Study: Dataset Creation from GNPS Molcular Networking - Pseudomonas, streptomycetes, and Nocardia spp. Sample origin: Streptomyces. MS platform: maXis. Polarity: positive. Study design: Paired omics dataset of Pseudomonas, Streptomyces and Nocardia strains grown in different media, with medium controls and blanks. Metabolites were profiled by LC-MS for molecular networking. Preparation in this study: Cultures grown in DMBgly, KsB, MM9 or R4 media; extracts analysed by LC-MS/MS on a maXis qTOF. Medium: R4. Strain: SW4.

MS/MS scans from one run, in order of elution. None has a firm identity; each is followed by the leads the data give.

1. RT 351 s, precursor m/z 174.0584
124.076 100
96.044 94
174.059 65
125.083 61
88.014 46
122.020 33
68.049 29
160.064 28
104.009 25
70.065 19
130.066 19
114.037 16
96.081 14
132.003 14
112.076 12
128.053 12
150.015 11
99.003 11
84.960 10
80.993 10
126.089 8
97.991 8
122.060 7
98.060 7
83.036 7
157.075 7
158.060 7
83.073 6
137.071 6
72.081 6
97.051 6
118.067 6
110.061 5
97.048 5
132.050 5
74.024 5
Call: Tentative composition C7H12NO2S+.
Peaks: 68.049 C4H6N+ loss of C3H6O2S; 70.065 C4H8N+ loss of C3H4O2S; 72.081 C4H10N+ loss of C3H2O2S; 74.024 C2H4NO2+ loss of C5H8S; 96.044 C5H6NO+ loss of C2H6OS; 96.081 C6H10N+ loss of CH2O2S; 98.060 C5H8NO+ loss of C2H4OS; 110.061 C6H8NO+ loss of CH4OS; 112.076 C6H10NO+ loss of CH2OS; 114.037 C5H8NS+ loss of C2H4O2; 122.060 C7H8NO+ loss of H4OS; 124.076 C7H10NO+ loss of H2OS; 128.053 C6H10NS+ loss of CH2O2; 174.059 C7H12NO2S+ precursor

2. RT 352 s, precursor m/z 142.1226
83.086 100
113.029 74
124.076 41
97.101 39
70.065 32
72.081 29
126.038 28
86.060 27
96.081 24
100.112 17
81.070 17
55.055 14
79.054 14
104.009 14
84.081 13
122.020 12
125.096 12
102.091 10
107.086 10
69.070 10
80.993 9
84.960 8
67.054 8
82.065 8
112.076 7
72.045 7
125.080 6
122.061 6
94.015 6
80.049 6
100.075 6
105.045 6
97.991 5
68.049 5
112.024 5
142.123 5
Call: Likely formula C8H15NO ([M+H]+, ion C8H16NO+).
Peaks: 55.055 C4H7+ loss of C4H9NO; 67.054 C5H7+ loss of C3H9NO; 68.049 C4H6N+ loss of C4H10O; 69.070 C5H9+ loss of C3H7NO; 70.065 C4H8N+ loss of C4H8O; 72.045 C3H6NO+ loss of C5H10; 72.081 C4H10N+ loss of C4H6O; 79.054 C6H7+ loss of C2H9NO; 80.049 C5H6N+ loss of C3H10O; 81.070 C6H9+ loss of C2H7NO; 82.065 C5H8N+ loss of C3H8O; 83.086 C6H11+ loss of C2H5NO; 84.081 C5H10N+ loss of C3H6O; 86.060 C4H8NO+ loss of C4H8; 96.081 C6H10N+ loss of C2H6O; 97.101 C7H13+ loss of CH3NO; 100.075 C5H10NO+ loss of C3H6; 100.112 C6H14N+ loss of C2H2O; 102.091 C5H12NO+ loss of C3H4; 107.086 C8H11+ loss of H2O + NH3; 112.076 C6H10NO+ loss of C2H6; 125.096 C8H13O+ loss of NH3; 142.123 C8H16NO+ precursor

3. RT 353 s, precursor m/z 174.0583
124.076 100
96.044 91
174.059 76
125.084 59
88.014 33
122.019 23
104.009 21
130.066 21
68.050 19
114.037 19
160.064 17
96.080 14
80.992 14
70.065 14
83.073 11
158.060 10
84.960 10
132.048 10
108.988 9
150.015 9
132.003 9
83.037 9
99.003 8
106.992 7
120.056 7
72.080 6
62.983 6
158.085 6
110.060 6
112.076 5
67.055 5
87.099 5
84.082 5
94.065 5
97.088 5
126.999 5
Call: Tentative composition C7H12NO2S+.
Peaks: 67.055 C5H7+ loss of C2H5NO2S; 68.050 C4H6N+ loss of C3H6O2S; 70.065 C4H8N+ loss of C3H4O2S; 72.080 C4H10N+ loss of C3H2O2S; 84.082 C5H10N+ loss of C2H2O2S; 94.065 C6H8N+ loss of CH4O2S; 96.044 C5H6NO+ loss of C2H6OS; 96.080 C6H10N+ loss of CH2O2S; 110.060 C6H8NO+ loss of CH4OS; 112.076 C6H10NO+ loss of CH2OS; 114.037 C5H8NS+ loss of C2H4O2; 122.019 C7H6S+•; 124.076 C7H10NO+ loss of H2OS; 132.048 C5H10NOS+ loss of C2H2O; 174.059 C7H12NO2S+ precursor

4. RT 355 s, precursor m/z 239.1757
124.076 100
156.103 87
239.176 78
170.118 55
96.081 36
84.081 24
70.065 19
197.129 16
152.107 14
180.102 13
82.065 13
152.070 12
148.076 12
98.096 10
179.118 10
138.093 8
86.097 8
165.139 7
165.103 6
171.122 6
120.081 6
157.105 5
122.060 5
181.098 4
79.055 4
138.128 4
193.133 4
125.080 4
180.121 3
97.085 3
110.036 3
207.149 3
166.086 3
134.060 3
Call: Tentative composition C13H23N2O2+.
Peaks: 70.065 C4H8N+ loss of C9H15NO2; 82.065 C5H8N+ loss of C8H15NO2; 84.081 C5H10N+ loss of C8H13NO2; 86.097 C5H12N+ loss of C8H11NO2; 96.081 C6H10N+ loss of C7H13NO2; 98.096 C6H12N+ loss of C7H11NO2; 120.081 C8H10N+ loss of C5H13NO2; 122.060 C7H8NO+ loss of C6H15NO; 124.076 C7H10NO+ loss of C6H13NO; 152.070 C8H10NO2+ loss of C5H13N; 152.107 C9H14NO+ loss of C4H9NO; 156.103 C8H14NO2+ loss of C5H9N; 165.103 C9H13N2O+ loss of C4H10O; 165.139 C10H17N2+ loss of C3H6O2; 170.118 C9H16NO2+ loss of C4H7N; 179.118 C10H15N2O+ loss of C3H8O; 180.102 C10H14NO2+ loss of C3H9N; 181.098 C9H13N2O2+ loss of C4H10; 197.129 C10H17N2O2+ loss of C3H6; 239.176 C13H23N2O2+ precursor

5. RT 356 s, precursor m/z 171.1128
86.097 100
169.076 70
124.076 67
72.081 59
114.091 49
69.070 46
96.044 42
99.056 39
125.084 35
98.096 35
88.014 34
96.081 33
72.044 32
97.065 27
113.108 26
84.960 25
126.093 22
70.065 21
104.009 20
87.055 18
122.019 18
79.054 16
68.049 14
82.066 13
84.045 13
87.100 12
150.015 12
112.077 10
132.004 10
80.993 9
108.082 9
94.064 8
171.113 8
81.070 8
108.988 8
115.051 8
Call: Likely formula C8H14N2O2 ([M+H]+, ion C8H15N2O2+).
Peaks: 68.049 C4H6N+ loss of C4H9NO2; 69.070 C5H9+ loss of C3H6N2O2; 70.065 C4H8N+ loss of C4H7NO2; 72.044 C3H6NO+ loss of C5H9NO; 72.081 C4H10N+ loss of C4H5NO2; 79.054 C6H7+ loss of C2H8N2O2; 81.070 C6H9+ loss of C2H6N2O2; 82.066 C5H8N+ loss of C3H7NO2; 84.045 C4H6NO+ loss of C4H9NO; 86.097 C5H12N+ loss of C3H3NO2; 87.055 C3H7N2O+ loss of C5H8O; 96.044 C5H6NO+ loss of C3H9NO; 96.081 C6H10N+ loss of C2H5NO2; 97.065 C6H9O+ loss of C2H6N2O; 98.096 C6H12N+ loss of C2H3NO2; 99.056 C4H7N2O+ loss of C4H8O; 108.082 C7H10N+ loss of CH5NO2; 112.077 C6H10NO+ loss of C2H5NO; 113.108 C6H13N2+ loss of C2H2O2; 114.091 C6H12NO+ loss of C2H3NO; 115.051 C4H7N2O2+ loss of C4H8; 124.076 C7H10NO+ loss of CH5NO; 126.093 C7H12NO+ loss of CH3NO; 171.113 C8H15N2O2+ precursor
Ranked candidates for C8H14N2O2 [M+H]+: 0.21 2-methyl-5-propan-2-yl-2,5-dihydropyrazine-3,6-diol, CC1N=C(O)C(C(C)C)N=C1O; 0.04 3-butylpiperazine-2,5-dione, CCCCC1NC(=O)CNC1=O; 0.03 CCC(C)C1NC(=O)CNC1=O; 0.72 none of these

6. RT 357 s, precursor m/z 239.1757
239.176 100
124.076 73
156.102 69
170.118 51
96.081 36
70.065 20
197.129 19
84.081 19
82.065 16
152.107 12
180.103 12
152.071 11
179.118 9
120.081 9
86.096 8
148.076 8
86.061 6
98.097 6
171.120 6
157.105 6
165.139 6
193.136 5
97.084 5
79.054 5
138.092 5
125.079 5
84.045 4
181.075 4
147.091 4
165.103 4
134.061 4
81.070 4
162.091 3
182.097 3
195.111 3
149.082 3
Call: Tentative composition C13H23N2O2+.
Peaks: 70.065 C4H8N+ loss of C9H15NO2; 79.054 C6H7+ loss of C7H16N2O2; 81.070 C6H9+ loss of C7H14N2O2; 82.065 C5H8N+ loss of C8H15NO2; 84.045 C4H6NO+ loss of C9H17NO; 84.081 C5H10N+ loss of C8H13NO2; 86.061 C4H8NO+ loss of C9H15NO; 86.096 C5H12N+ loss of C8H11NO2; 96.081 C6H10N+ loss of C7H13NO2; 98.097 C6H12N+ loss of C7H11NO2; 120.081 C8H10N+ loss of C5H13NO2; 124.076 C7H10NO+ loss of C6H13NO; 138.092 C8H12NO+ loss of C5H11NO; 152.071 C8H10NO2+ loss of C5H13N; 152.107 C9H14NO+ loss of C4H9NO; 156.102 C8H14NO2+ loss of C5H9N; 162.091 C10H12NO+ loss of C3H11NO; 165.103 C9H13N2O+ loss of C4H10O; 165.139 C10H17N2+ loss of C3H6O2; 170.118 C9H16NO2+ loss of C4H7N; 179.118 C10H15N2O+ loss of C3H8O; 180.103 C10H14NO2+ loss of C3H9N; 197.129 C10H17N2O2+ loss of C3H6; 239.176 C13H23N2O2+ precursor

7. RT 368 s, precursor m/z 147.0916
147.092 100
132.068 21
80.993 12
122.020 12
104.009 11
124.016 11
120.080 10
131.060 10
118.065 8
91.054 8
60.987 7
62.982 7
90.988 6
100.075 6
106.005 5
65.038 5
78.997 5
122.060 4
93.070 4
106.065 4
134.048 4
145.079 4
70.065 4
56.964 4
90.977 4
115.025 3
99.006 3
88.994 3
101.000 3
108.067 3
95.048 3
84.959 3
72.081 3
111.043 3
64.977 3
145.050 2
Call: Composition C9H11N2+; not identified further. Possibly formed in the source.

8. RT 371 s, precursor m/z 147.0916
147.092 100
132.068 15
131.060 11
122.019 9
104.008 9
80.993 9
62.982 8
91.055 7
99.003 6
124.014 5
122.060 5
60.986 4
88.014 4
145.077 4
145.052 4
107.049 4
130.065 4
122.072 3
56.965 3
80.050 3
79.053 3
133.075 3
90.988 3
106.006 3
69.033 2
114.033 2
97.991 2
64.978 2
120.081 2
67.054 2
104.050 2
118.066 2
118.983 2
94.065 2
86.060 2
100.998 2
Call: Tentatively Dimethylbenzimidazole, Cc1cc2nc[nH]c2cc1C or a related isomer (C9H10N2, [M+H]+).

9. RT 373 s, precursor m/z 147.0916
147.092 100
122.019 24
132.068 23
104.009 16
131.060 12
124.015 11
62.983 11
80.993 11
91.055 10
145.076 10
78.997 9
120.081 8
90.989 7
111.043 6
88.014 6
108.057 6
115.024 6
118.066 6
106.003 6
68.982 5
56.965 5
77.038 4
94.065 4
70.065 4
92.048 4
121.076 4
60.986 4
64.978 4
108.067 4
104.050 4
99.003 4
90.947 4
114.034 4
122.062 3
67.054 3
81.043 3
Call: Composition C9H11N2+; not identified further.

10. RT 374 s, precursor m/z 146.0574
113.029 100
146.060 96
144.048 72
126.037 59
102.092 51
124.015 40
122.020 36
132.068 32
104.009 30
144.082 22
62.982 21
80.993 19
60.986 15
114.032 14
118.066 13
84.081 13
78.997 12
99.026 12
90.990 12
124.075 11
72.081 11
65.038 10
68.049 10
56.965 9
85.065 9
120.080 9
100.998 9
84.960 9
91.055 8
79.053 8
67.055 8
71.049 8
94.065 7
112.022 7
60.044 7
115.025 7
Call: Low-mass fragments fit 94.065 C6H8N+, 85.065 C5H9O+, 71.049 C4H7O+, 68.049 C4H6N+, 67.055 C5H7+, 65.038 C5H5+, 60.044 C2H6NO+. Formula: undetermined. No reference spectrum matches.

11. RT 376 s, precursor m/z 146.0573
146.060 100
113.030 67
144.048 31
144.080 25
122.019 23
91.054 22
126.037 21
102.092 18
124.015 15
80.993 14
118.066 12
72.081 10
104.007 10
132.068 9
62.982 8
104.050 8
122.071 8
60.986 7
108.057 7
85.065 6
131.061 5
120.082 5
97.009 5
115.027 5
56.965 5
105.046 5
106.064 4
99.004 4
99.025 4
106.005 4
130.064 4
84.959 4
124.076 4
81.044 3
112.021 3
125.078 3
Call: Low-mass fragments fit 91.054 C7H7+, 85.065 C5H9O+. Formula: undetermined. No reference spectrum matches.

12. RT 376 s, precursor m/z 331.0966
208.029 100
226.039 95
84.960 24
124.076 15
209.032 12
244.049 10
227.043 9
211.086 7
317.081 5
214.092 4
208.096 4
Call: Low-mass fragments fit 124.076 C7H10NO+. Formula: undetermined. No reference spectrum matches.

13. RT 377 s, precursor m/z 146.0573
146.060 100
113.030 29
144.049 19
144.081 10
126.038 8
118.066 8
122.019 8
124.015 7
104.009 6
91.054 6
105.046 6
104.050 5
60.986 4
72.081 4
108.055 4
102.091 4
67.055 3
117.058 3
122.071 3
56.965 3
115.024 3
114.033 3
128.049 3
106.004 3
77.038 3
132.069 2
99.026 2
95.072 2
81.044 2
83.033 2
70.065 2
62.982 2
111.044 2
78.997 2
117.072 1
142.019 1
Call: Low-mass fragments fit 104.050 C7H6N+, 91.054 C7H7+, 70.065 C4H8N+, 67.055 C5H7+. Formula: undetermined. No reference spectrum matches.

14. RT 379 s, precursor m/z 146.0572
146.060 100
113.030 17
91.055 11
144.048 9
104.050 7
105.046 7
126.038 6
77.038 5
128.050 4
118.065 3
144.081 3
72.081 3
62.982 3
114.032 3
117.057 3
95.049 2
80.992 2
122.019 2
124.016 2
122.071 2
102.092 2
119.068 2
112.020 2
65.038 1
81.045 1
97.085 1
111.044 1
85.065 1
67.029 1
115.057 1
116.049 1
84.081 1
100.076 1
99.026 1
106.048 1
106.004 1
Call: Tentative composition C9H8NO+.

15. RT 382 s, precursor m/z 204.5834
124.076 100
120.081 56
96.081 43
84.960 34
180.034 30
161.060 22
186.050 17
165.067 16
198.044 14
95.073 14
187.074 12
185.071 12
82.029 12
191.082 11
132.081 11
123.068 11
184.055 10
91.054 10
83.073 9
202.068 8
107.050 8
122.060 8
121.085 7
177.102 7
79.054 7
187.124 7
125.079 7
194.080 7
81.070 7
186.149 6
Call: Formula: undetermined. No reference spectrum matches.

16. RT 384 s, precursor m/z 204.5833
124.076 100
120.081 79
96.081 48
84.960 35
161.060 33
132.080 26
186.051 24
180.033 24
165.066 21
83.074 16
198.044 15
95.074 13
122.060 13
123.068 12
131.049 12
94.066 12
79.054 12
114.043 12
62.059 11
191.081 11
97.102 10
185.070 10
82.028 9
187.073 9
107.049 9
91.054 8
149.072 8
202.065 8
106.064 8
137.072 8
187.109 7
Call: Formula: undetermined. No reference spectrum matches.
